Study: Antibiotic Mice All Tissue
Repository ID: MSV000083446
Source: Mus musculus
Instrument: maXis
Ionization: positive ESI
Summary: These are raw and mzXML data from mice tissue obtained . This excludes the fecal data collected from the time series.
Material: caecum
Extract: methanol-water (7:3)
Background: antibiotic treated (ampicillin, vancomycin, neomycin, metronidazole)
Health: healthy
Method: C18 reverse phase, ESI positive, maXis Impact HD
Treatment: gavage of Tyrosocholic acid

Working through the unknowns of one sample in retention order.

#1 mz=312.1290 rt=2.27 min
180.089	100
181.092	13
110.035	12	C4H4N3O+
137.082	10	C6H9N4+
110.072	7	C5H8N3+
84.083	5
130.095	4
129.099	4
153.039	4
132.078	4
136.074	3
135.026	3
163.077	3
144.079	3
122.065	3
113.068	3
84.045	2
212.100	2
150.089	2
223.151	2
165.073	2
174.977	2
101.070	2
109.073	2
162.078	2
142.035	2
224.092	2
217.070	2
-> Likely N2,N2-Dimethylguanosine, CN(C)c1nc2c(ncn2C2OC(CO)C(O)C2O)c(=O)[nH]1 (C12H17N5O5, [M+H]+). Class: Purine nucleosides. Estimated probability 0.83.
Possible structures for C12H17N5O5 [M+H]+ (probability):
83% N2,N2-Dimethylguanosine, CN(C)c1nc2c(ncn2C2OC(CO)C(O)C2O)c(=O)[nH]1
17% something else

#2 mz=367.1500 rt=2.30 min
146.060	100	C9H8NO+
188.072	80
130.064	54	C9H8N+
144.081	51	C10H10N+
156.079	50
118.065	34	C8H8N+
168.082	30
170.057	25	C8H10O4+•
132.081	23	C9H10N+
183.095	19
189.076	18
229.097	14	C13H13N2O2+
230.084	14	C16H10N2+•
145.082	11
202.085	11	C12H12NO2+
143.071	11	C10H9N+•
131.068	10
158.097	9	C11H12N+
110.072	9
91.055	9	C7H7+
160.075	9	C10H10NO+
182.091	7
172.054	7
174.064	7
154.051	7
182.064	7	C5H12NO6+
212.072	7
227.111	7
-> [M+H]+ of C17H22N2O7; probably 1-beta-D-Glucopyranosyl-L-tryptophan, NC(Cc1cn(C2OC(CO)C(O)C(O)C2O)c2ccccc12)C(=O)O or a near isomer. Class: Nucleoside and nucleotide analogues. Estimated probability 0.83.
Possible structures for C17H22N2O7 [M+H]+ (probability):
33% 1-beta-D-Glucopyranosyl-L-tryptophan, NC(Cc1cn(C2OC(CO)C(O)C(O)C2O)c2ccccc12)C(=O)O
25% Tryptophan 2-C-mannoside, NC(Cc1c(C2OC(CO)C(O)C(O)C2O)[nH]c2ccccc12)C(=O)O
5% NC(Cc1c[nH]c2ccccc12)C(=O)OC1C(O)OC(CO)C(O)C1O
3% O=C(O)C(Cc1c[nH]c2ccccc12)NC1OC(CO)C(O)C(O)C1O
34% something else

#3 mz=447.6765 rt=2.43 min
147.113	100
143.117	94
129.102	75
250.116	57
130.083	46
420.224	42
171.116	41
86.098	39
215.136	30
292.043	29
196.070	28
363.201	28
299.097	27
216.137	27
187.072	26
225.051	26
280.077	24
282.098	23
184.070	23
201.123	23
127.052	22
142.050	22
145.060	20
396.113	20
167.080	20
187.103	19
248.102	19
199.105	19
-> Small ions: 142.050 C6H8NO3+. No confident formula. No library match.

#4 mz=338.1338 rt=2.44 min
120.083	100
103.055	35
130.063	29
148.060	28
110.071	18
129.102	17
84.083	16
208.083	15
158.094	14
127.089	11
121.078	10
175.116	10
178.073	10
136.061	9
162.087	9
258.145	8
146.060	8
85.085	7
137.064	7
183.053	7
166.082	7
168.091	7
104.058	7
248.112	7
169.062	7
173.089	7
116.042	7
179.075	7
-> Small ions: 103.055 C8H7+. No confident formula. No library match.

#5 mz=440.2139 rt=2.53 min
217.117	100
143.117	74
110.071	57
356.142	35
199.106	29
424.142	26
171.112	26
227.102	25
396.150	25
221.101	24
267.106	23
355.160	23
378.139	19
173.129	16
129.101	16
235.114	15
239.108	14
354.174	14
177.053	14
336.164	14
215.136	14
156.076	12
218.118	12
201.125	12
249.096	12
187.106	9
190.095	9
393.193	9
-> No confident formula. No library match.

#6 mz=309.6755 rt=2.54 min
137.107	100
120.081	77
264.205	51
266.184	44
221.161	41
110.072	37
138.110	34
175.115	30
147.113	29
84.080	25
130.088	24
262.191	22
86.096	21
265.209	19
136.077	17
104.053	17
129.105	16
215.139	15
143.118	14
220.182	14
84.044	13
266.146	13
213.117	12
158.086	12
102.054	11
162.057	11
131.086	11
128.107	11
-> Small ions: 102.054 C4H8NO2+, 86.096 C5H12N+, 84.080 C5H10N+. Often a marker: 86.096 (leucine or isoleucine immonium), 84.080 (lysine or pipecolate immonium); isomers are possible. No confident formula. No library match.

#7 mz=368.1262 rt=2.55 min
106.065	100	C7H8N+
160.042	69	C6H10NO2S+
114.037	59	C5H8NS+
128.053	53	C6H10NS+
189.068	50
174.058	37	C7H12NO2S+
147.092	35	C9H11N2+
216.084	33	C13H14NS+
227.116	24	C14H15N2O+
132.081	23	C9H10N+
91.055	21	C7H7+
110.071	18	C5H8N3+
175.085	14
134.060	13	C8H8NO+
146.059	13	C9H8NO+
105.071	12
188.072	11
120.078	11
158.059	11	C10H8NO+
130.063	10	C9H8N+
147.027	9
162.052	9
107.070	8
118.067	8
183.107	8
190.070	8
191.059	8	C13H7N2+
96.081	7	C6H10N+
-> Ion C16H22N3O5S+, likely [M+H]+ of C16H21N3O5S; structure open. Estimated probability 0.84.
Possible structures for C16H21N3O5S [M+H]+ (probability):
47% CC1(C)SC(C(NC(=O)C(N)c2ccccc2)C(=O)O)NC1C(=O)O
53% something else

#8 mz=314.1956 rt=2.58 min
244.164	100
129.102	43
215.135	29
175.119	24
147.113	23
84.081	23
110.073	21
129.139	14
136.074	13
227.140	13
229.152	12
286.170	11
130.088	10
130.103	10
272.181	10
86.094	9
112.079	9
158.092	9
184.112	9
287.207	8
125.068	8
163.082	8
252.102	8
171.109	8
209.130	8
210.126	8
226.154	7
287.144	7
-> Small ions: 129.139 C7H17N2+, 84.081 C5H10N+. Often a marker: 84.081 (lysine or pipecolate immonium); isomers are possible. No confident formula. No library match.

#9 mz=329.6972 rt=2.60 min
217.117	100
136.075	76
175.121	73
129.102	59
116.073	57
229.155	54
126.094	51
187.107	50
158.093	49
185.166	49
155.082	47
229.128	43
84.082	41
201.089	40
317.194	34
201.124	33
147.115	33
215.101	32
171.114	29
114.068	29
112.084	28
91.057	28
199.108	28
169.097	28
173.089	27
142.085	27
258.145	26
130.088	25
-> No confident formula. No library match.

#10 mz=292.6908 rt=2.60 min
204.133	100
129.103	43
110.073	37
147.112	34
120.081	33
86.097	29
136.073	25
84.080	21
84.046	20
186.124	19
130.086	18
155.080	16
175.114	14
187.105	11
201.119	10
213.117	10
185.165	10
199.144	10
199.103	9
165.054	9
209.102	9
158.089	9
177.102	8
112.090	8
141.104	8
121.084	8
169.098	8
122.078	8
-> Small ions: 86.097 C5H12N+, 84.080 C5H10N+. Often a marker: 86.097 (leucine or isoleucine immonium), 84.080 (lysine or pipecolate immonium); isomers are possible. No confident formula. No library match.

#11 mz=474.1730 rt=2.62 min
345.130	100	C15H17N6O4+
327.119	40
346.132	20
302.126	20
284.113	16
259.118	15
132.044	13	C8H6NO+
328.123	8
129.103	5
242.094	5
194.067	4	C7H8N5O2+ from *C1CNc2[nH]c(N)nc(=O)c2N1C=O
347.140	4
183.110	4
303.129	4
242.145	4
110.071	4
197.129	3
189.087	3
133.048	3
216.120	3
134.060	3
84.080	3
257.104	3
215.140	3
151.061	3
198.114	2
260.124	2
243.133	2
-> Likely Folinic acid, Nc1nc(=O)c2c([nH]1)NCC(CNc1ccc(C(=O)NC(CCC(=O)O)C(=O)O)cc1)N2C=O (C20H23N7O7, [M+H]+). Class: Carboxylic acids and derivatives. Estimated probability 0.73.
Possible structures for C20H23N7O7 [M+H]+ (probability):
73% Folinic acid, Nc1nc(=O)c2c([nH]1)NCC(CNc1ccc(C(=O)NC(CCC(=O)O)C(=O)O)cc1)N2C=O
5% CN1C(=O)c2nc(N)nc(=O)n2CC1CNc1ccc(C(=O)NC(CCC(=O)O)C(=O)O)cc1
3% 10-Formyltetrahydrofolate, Nc1nc2c(c(=O)[nH]1)NC(CN(C=O)c1ccc(C(=O)NC(CCC(=O)O)C(=O)O)cc1)CN2
19% something else

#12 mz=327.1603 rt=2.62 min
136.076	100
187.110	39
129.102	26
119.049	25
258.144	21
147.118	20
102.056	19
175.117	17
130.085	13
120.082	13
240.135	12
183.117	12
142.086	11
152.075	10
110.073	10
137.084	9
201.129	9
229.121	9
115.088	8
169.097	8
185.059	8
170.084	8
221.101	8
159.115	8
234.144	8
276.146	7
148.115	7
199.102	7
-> Small ions: 147.118 C11H15+, 136.076 C8H10NO+. Often a marker: 136.076 (tyrosine immonium); isomers are possible. No confident formula. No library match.

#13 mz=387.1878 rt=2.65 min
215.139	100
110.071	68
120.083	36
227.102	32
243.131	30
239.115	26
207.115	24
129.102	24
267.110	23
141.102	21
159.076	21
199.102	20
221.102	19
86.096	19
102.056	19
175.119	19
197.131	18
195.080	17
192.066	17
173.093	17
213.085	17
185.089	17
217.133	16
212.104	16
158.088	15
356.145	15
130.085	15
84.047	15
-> Mass differences fit CH5N to 356.145. Small ions: 86.096 C5H12N+. Often a marker: 86.096 (leucine or isoleucine immonium); isomers are possible. No confident formula. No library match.

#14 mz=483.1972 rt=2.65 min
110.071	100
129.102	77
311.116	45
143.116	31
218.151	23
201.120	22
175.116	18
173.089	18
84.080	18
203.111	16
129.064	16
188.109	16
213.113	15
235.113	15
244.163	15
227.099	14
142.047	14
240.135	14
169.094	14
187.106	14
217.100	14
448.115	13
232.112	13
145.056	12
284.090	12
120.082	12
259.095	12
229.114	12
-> Small ions: 84.080 C5H10N+. Often a marker: 84.080 (lysine or pipecolate immonium); isomers are possible. No confident formula. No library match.

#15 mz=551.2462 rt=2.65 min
187.108	100	C8H15N2O3+
223.109	39	C11H15N2O3+
267.098	31
284.121	22
136.074	22	C8H10NO+
155.082	19	C7H11N2O2+
224.106	18	C15H14NO+
129.104	17
212.100	16
242.107	15	C5H16N5O6+
258.111	13	C15H16NO3+
209.094	12
301.145	11
195.072	11	C4H11N4O5+
270.154	11
213.078	10
162.056	10
116.070	10	C5H10NO2+
120.080	10
145.056	10
137.074	10
225.075	10
130.086	9	C6H12NO2+
195.112	9	C10H15N2O2+
181.095	9
199.108	9	C9H15N2O3+
294.148	9	C19H20NO2+
226.154	9	C11H20N3O2+
-> Ion C24H35N6O9+, likely [M+H]+ of C24H34N6O9; structure open. Class: Polypeptides. A better scan would help confirm this. Estimated probability 0.90.
Possible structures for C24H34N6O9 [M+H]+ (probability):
19% CC(NC(=O)C1CCCN1C(=O)C(CC(N)=O)NC(=O)C(Cc1ccc(O)cc1)NC(=O)C(N)CO)C(=O)O (in silico)
81% something else

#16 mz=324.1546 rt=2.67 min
120.081	100
166.085	24	C9H12NO2+
121.084	13
103.055	8	C8H7+
144.082	8
136.076	6	C8H10NO+
207.111	5	C11H15N2O2+
110.072	5
84.083	4
129.103	4	C6H13N2O+
84.046	4
131.051	4
95.061	3
83.062	3
172.075	3
119.057	3
132.083	2
123.091	2
106.068	2
131.080	2
91.053	2
208.115	2
130.085	2
112.088	2
96.044	2
181.096	2
161.106	2
96.082	2
-> [M+H]+ of C15H21N3O5; probably Ala-Ser-Phe, CC(N)C(=O)NC(CO)C(=O)NC(Cc1ccccc1)C(=O)O or a near isomer. Estimated probability 0.72.
Possible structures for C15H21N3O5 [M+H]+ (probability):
72% Ala-Ser-Phe, CC(N)C(=O)NC(CO)C(=O)NC(Cc1ccccc1)C(=O)O
28% something else

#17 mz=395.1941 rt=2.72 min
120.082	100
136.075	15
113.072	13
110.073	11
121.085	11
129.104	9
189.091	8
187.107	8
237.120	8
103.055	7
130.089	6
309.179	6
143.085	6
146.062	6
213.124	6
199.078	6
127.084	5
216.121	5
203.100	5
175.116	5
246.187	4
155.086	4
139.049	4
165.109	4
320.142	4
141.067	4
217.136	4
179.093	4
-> Small ions: 143.085 C11H11+, 113.072 C5H9N2O+, 103.055 C8H7+. No confident formula. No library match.

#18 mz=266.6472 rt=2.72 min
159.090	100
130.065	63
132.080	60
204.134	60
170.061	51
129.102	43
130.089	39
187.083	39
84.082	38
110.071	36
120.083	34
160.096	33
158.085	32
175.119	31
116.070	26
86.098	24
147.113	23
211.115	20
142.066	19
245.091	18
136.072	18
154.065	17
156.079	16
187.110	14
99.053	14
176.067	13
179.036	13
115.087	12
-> No confident formula. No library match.

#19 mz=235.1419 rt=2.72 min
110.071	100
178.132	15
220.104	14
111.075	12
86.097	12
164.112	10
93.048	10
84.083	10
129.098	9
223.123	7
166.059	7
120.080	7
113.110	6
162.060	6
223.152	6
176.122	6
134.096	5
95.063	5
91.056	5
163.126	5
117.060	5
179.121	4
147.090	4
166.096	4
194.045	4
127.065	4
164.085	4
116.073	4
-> Small ions: 86.097 C5H12N+. Ranked ion formulas (unconfirmed): C13H19N2O2+, score 0.10. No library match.
